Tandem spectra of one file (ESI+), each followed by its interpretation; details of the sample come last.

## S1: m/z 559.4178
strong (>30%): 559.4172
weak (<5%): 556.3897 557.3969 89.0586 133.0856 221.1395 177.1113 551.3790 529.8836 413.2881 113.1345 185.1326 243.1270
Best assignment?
Best ion formula, uncertain: C29H60NaO8+. This scan alone may not settle the call. RT 7.2 min.

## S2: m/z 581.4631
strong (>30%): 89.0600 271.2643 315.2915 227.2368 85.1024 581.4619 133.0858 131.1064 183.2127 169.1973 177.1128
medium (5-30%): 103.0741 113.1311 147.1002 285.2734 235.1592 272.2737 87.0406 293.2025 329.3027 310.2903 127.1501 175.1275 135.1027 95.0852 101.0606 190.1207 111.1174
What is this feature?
Best ion formula, uncertain: C31H65O9+. This scan alone may not settle the call. RT 7.2 min.

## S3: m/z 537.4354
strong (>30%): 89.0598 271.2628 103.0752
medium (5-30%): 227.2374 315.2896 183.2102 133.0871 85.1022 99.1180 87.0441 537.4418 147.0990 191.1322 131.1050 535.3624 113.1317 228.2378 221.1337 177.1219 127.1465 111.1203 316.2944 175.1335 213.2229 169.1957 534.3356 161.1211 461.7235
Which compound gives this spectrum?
Best ion formula, uncertain: C29H61O8+. Another ion of the same compound would help confirm this. RT 7.2 min.
Peak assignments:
- m/z 537.4418 C29H61O8+ (precursor)
- m/z 315.2896 C19H39O3+
- m/z 271.2628 C17H35O2+
- m/z 227.2374 C15H31O+
- m/z 183.2102 C13H27+
- m/z 175.1335 C9H19O3+
- m/z 169.1957 C12H25+
- m/z 113.1317 C8H17+
- m/z 103.0752 C5H11O2+
- m/z 87.0441 C4H7O2+
- m/z 85.1022 C6H13+

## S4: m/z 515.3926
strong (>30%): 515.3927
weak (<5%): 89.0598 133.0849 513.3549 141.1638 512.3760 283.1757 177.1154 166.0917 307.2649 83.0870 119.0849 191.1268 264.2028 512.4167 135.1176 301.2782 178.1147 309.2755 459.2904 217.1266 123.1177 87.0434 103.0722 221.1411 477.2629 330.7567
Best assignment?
Best ion formula, uncertain: C27H56NaO7+. This scan alone may not settle the call. RT 7.2 min.

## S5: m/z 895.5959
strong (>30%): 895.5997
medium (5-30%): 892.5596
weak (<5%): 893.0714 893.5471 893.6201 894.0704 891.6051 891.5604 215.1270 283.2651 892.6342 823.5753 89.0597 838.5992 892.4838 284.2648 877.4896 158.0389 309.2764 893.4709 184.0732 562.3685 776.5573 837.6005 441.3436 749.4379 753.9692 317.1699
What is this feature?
Best ion formula, uncertain: C44H88NaO16+. Another ion of the same compound would help confirm this. RT 7.2 min.

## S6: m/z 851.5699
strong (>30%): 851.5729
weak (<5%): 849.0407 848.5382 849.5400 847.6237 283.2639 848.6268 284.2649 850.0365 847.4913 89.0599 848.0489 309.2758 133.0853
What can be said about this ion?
Best ion formula, uncertain: C42H84NaO15+. Another ion of the same compound would help confirm this. RT 7.2 min.

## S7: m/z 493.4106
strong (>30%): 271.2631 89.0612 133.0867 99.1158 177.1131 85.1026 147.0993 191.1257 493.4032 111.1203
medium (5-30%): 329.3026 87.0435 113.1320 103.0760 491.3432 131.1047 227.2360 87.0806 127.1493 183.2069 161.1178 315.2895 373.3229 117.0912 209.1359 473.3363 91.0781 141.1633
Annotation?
Best ion formula, uncertain: C27H57O7+. RT 7.3 min.

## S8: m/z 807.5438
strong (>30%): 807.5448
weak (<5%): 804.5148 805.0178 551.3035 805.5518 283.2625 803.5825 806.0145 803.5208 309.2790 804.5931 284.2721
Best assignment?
Best ion formula, uncertain: C40H80NaO14+. RT 7.3 min.

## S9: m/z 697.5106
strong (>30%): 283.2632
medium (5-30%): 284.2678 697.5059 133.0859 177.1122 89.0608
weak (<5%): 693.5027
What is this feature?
Best ion formula, uncertain: C36H73O12+. Another ion of the same compound would help confirm this. RT 7.3 min.
Peak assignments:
- m/z 697.5059 C36H73O12+ (precursor)
- m/z 283.2632 C18H35O2+
- m/z 177.1122 C8H17O4+
- m/z 133.0859 C6H13O3+

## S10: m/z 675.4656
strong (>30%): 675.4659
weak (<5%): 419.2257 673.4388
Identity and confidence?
Ion C34H68NaO11+, likely [M+Na]+ of C34H68O11; structure open. Class: Fatty Acyls. This scan alone may not settle the call. RT 7.3 min.
Chance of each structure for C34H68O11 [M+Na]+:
- CCCCCCCCCCCCCCCC(=O)OCCOCCOCCOCCOCCOCCOCCOCCOCCO: 0.35
- something else: 0.65
Peak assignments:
- m/z 675.4659 C34H68NaO11+ (precursor)
- m/z 419.2257 C18H36NaO9+

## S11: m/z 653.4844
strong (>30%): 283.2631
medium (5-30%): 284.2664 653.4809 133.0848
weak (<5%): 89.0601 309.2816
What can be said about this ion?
Best ion formula, uncertain: C34H69O11+. This scan alone may not settle the call. RT 7.3 min.
Peak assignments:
- m/z 653.4809 C34H69O11+ (precursor)
- m/z 283.2631 C18H35O2+
- m/z 89.0601 C4H9O2+

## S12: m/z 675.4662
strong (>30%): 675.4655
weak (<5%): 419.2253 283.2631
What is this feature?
Ion C34H68NaO11+, likely [M+Na]+ of C34H68O11; structure open. Class: Fatty Acyls. This scan alone may not settle the call. RT 7.3 min.
Chance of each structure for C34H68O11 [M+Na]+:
- CCCCCCCCCCCCCCCC(=O)OCCOCCOCCOCCOCCOCCOCCOCCOCCO: 0.35
- something else: 0.65
Peak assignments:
- m/z 675.4655 C34H68NaO11+ (precursor)
- m/z 419.2253 C18H36NaO9+
- m/z 283.2631 C18H35O2+

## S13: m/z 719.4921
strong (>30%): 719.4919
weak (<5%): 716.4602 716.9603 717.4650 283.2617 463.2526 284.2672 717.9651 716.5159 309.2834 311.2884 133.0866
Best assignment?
Best ion formula, uncertain: C36H72NaO12+. RT 7.3 min.

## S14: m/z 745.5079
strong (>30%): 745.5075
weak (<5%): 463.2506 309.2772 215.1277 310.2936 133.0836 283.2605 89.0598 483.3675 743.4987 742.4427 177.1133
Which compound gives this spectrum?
Best ion formula, uncertain: C38H74NaO12+. RT 7.4 min.
Chance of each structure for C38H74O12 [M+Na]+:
- CCCCCCCCC=CCCCCCCCC(=O)OCCOCCOCCOCCOCCOCCOCCOCCOCCOCCO (in silico): 0.13
- CCCCCCCCC=CCCCCCCCCOCCOCCOCCOCCOCCOCCOCCOCCOCCOCC(=O)O: 0.06
- C=COCCOCCOCCOCCOCCOCCOCCOCCOCCOCCOC(=O)CCCCCCCCCCCCCCC: 0.03
- something else: 0.78
Peak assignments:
- m/z 745.5075 C38H74NaO12+ (precursor)
- m/z 463.2506 C20H40NaO10+
- m/z 309.2772 C18H38NaO2+
- m/z 215.1277 C11H19O4+
- m/z 89.0598 C4H9O2+

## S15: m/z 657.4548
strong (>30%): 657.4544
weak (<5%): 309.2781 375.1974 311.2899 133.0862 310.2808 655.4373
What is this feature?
[M+Na]+ of C34H66O10; a weak lead is CCCCCCCCC=CCCCCCCCC(=O)OCCOCCOCCOCCOCCOCCOCCOCCO or something close to it. Class: Fatty Acyls. RT 7.5 min.
Chance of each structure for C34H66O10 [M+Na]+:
- CCCCCCCCC=CCCCCCCCC(=O)OCCOCCOCCOCCOCCOCCOCCOCCO: 0.59
- something else: 0.41
Peak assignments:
- m/z 657.4544 C34H66NaO10+ (precursor)
- m/z 375.1974 C16H32NaO8+
- m/z 309.2781 C20H37O2+

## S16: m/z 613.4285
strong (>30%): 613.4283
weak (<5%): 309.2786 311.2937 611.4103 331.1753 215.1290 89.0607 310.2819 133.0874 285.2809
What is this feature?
Ion C32H62NaO9+, likely [M+Na]+ of C32H62O9; structure open. RT 7.5 min.
Chance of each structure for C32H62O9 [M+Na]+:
- CCCCCCCCC=CCCCCCCCC(=O)OCCOCCOCCOCCOCCOCCOCCO (in silico): 0.15
- CCCCCCCCC=CCCCCCCCCOCCOCC(OCCO)C1OCC(OCCO)C1OCCO: 0.12
- something else: 0.73
Peak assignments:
- m/z 613.4283 C32H62NaO9+ (precursor)
- m/z 331.1753 C16H27O7+
- m/z 311.2937 C20H39O2+
- m/z 309.2786 C20H37O2+

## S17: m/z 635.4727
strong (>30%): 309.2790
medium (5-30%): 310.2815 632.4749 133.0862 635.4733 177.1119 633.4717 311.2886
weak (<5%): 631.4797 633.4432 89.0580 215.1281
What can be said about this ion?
[M+H]+ of C34H66O10; a weak lead is CCCCCCCCC=CCCCCCCCC(=O)OCCOCCOCCOCCOCCOCCOCCOCCO or something close to it. RT 7.5 min.
Chance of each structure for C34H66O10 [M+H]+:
- CCCCCCCCC=CCCCCCCCC(=O)OCCOCCOCCOCCOCCOCCOCCOCCO: 0.53
- something else: 0.47
Peak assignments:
- m/z 635.4733 C34H67O10+ (precursor)
- m/z 309.2790 C20H37O2+

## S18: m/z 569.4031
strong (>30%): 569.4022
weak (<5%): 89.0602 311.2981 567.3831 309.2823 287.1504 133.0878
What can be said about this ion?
Best ion formula, uncertain: C30H58NaO8+. This scan alone may not settle the call. RT 7.5 min.

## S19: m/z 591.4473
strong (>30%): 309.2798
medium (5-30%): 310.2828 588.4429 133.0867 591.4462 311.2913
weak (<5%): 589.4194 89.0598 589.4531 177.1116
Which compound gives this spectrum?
Ion C32H63O9+, likely [M+H]+ of C32H62O9; structure open. Class: Fatty Acyls. RT 7.5 min.
Chance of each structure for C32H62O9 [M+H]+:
- CCCCCCCCC=CCCCCCCCC(=O)OCCOCCOCCOCCOCCOCCOCCO (in silico): 0.18
- something else: 0.82
Peak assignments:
- m/z 591.4462 C32H63O9+ (precursor)
- m/z 309.2798 C20H37O2+
